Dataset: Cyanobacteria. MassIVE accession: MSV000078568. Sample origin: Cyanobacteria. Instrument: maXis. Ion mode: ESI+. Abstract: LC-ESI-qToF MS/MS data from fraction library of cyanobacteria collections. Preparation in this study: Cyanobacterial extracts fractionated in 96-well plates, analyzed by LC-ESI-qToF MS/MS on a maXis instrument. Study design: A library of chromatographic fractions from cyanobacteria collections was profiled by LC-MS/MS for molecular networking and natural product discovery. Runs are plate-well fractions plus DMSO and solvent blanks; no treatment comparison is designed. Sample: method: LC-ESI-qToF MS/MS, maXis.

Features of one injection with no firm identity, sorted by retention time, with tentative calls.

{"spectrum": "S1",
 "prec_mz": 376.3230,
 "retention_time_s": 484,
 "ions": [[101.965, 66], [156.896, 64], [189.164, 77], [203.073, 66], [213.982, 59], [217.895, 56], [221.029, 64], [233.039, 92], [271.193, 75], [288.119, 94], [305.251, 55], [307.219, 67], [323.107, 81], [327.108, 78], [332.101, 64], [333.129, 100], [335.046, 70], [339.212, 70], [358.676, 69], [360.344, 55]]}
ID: Tentative composition C24H42NO2+. This scan alone may not settle the call.

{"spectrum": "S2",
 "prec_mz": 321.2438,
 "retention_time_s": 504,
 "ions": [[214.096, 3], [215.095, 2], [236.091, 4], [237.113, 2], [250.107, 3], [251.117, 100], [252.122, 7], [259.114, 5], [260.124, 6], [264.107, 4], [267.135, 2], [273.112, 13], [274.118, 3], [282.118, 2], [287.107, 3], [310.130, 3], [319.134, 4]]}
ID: Tentative composition C20H33O3+. This scan alone may not settle the call. Some main peaks are unassigned, so the spectrum may be mixed.

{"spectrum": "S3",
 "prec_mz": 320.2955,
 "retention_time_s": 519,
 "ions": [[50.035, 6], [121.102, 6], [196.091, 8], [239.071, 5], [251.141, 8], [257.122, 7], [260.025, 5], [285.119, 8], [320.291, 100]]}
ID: Tentative composition C19H39NNaO+. Another ion of the same compound would help confirm this.

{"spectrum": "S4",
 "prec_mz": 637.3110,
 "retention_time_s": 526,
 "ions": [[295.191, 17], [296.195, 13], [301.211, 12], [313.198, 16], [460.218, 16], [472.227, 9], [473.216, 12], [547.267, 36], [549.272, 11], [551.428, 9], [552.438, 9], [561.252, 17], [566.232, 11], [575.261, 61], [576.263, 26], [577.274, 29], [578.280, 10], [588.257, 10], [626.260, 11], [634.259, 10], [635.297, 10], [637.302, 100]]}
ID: Tentative composition C33H51O8P2+. This scan alone may not settle the call.

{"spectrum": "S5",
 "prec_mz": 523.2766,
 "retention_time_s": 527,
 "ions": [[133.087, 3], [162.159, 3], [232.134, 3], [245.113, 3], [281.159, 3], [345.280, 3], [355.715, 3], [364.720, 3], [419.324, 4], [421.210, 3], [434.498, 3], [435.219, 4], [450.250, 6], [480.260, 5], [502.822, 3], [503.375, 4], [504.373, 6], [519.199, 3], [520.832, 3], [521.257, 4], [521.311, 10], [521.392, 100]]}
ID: Tentative composition C32H35N4O3+. This scan alone may not settle the call.

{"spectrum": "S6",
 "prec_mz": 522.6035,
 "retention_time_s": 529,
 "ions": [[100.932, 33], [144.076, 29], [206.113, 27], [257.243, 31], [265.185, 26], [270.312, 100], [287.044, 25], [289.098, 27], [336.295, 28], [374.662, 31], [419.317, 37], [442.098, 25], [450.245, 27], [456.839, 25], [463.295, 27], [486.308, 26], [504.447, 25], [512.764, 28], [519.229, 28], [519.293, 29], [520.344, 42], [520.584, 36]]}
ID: Tentative composition C36H76N+. This scan alone may not settle the call.

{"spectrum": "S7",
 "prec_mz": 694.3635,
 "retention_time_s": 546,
 "ions": [[311.300, 7], [335.249, 7, "C23H31N2+"], [465.227, 19], [486.237, 8], [501.227, 16], [502.232, 15], [503.241, 7], [504.244, 7], [588.331, 8], [589.331, 9], [600.331, 32], [601.337, 13], [602.344, 7], [616.329, 13, "C38H42N5O3+ loss of C2H6O3"], [617.337, 11], [619.345, 7], [676.346, 100, "C40H46N5O5+ loss of H2O"], [677.350, 57], [678.354, 12], [679.341, 8], [692.468, 11], [694.359, 50, "C40H48N5O6+ (precursor)"]]}
ID: Ion C40H48N5O6+, likely [M+H]+ of C40H47N5O6; structure open. Confidence 0.80.

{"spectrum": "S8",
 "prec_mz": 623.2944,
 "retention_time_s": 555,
 "ions": [[461.202, 3], [475.215, 3], [477.224, 5], [480.227, 3], [499.219, 3, "C30H31N2O5+"], [504.248, 3], [515.245, 3], [533.770, 3], [535.268, 3, "C33H35N4O3+ loss of C3H4O3"], [536.233, 3], [536.278, 3], [545.252, 11, "C34H33N4O3+ loss of C2H6O3"], [546.257, 5], [549.260, 2], [550.253, 14, "C35H36NO5+ loss of CH3N3O"], [551.259, 7], [573.246, 6, "C35H33N4O4+ loss of CH6O2"], [577.279, 4, "C35H37N4O4+ loss of CH2O2"], [605.271, 7, "C36H37N4O5+ loss of H2O"], [620.425, 2], [621.433, 6], [623.285, 100, "C36H39N4O6+ (precursor)"]]}
ID: Ion C36H39N4O6+, likely [M+H]+ of C36H38N4O6; structure open. This scan alone may not settle the call. Confidence 0.84.
